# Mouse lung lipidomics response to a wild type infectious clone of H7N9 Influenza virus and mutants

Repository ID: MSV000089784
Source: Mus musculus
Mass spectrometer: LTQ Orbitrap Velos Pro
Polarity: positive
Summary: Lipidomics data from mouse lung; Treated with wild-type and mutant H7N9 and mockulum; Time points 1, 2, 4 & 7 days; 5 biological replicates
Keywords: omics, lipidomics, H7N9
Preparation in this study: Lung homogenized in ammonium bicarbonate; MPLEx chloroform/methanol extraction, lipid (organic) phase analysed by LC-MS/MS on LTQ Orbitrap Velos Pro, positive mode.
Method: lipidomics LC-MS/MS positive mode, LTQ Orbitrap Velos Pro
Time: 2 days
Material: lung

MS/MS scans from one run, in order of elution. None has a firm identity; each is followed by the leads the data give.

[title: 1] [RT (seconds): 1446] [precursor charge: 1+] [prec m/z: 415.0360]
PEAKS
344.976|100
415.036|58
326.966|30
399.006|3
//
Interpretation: Likely inorganic or metal-containing ion. Confidence 0.80.

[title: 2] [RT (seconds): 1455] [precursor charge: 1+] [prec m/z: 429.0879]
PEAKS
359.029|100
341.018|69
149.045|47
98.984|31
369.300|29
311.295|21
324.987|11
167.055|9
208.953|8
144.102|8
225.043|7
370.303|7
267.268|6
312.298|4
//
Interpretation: Likely siloxane background ion. Confidence 0.95.

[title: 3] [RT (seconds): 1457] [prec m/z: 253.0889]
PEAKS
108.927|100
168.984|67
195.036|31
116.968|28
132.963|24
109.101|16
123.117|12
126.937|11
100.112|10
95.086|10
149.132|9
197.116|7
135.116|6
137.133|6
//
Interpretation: Fragments with one fitting formula: 149.132 C11H17+, 135.116 C10H15+, 123.117 C9H15+, 109.101 C8H13+, 95.086 C7H11+.

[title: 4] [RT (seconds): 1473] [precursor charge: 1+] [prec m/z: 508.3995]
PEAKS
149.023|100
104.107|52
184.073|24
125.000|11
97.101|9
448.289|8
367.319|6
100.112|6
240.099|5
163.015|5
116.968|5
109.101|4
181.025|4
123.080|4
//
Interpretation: Fragments with one fitting formula: 104.107 C5H14NO+, 100.112 C6H14N+, 97.101 C7H13+.

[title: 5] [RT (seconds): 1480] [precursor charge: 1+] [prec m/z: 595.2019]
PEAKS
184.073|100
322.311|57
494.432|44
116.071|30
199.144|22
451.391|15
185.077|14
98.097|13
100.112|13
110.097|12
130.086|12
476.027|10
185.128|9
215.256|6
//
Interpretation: Fragments with one fitting formula: 130.086 C6H12NO2+, 116.071 C5H10NO2+, 110.097 C7H12N+, 100.112 C6H14N+, 98.097 C6H12N+.

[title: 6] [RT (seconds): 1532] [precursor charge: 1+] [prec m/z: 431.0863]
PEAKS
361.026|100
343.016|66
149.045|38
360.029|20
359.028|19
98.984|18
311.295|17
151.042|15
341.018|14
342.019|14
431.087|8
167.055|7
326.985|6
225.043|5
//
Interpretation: Likely metal adduct ion. Confidence 0.54.

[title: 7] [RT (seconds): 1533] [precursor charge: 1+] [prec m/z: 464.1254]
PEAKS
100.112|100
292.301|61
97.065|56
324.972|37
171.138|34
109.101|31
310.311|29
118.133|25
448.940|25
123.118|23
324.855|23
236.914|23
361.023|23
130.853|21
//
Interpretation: Fragments with one fitting formula: 171.138 C10H19O2+, 118.133 C5H16N3+, 109.101 C8H13+, 100.112 C6H14N+, 97.065 C6H9O+.

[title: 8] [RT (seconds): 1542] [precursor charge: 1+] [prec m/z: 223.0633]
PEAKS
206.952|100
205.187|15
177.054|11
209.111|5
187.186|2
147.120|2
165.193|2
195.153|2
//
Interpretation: Likely siloxane background ion. This scan alone may not settle the call. Confidence 0.93.

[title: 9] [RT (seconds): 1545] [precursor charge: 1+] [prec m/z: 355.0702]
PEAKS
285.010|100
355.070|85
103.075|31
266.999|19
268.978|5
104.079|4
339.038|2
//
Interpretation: Likely siloxane background ion. Confidence 0.95.

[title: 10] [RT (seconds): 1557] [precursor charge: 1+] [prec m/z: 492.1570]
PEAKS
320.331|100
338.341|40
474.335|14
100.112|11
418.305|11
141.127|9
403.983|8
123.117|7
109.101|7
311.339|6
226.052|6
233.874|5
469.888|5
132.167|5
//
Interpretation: Fragments with one fitting formula: 123.117 C9H15+, 109.101 C8H13+, 100.112 C6H14N+.

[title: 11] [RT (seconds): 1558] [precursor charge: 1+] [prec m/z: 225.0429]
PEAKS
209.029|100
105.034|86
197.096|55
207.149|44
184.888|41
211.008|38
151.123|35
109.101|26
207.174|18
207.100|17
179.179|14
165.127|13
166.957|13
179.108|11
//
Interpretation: Unassigned.

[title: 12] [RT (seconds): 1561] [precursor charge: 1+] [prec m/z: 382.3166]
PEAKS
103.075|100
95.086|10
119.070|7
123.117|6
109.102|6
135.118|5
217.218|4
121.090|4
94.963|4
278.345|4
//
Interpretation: Fragments with one fitting formula: 123.117 C9H15+, 119.070 C5H11O3+, 103.075 C5H11O2+, 95.086 C7H11+.

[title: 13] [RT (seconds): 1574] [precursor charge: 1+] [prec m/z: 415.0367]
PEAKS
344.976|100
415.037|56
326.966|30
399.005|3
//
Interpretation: Likely inorganic or metal-containing ion. Confidence 0.80.

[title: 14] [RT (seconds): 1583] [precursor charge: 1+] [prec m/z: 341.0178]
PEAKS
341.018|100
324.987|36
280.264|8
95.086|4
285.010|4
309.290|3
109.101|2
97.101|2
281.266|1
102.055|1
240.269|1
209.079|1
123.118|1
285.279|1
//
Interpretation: Candidate ion formulas, none certain: C10H15O9P2+ (40% of fragment height). Fragments with one fitting formula: 109.101 C8H13+, 97.101 C7H13+, 95.086 C7H11+.

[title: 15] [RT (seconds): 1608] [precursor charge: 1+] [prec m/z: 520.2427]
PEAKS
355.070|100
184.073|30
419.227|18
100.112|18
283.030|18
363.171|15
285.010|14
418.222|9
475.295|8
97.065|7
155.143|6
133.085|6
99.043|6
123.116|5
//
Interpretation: Likely siloxane background ion. Confidence 0.95.
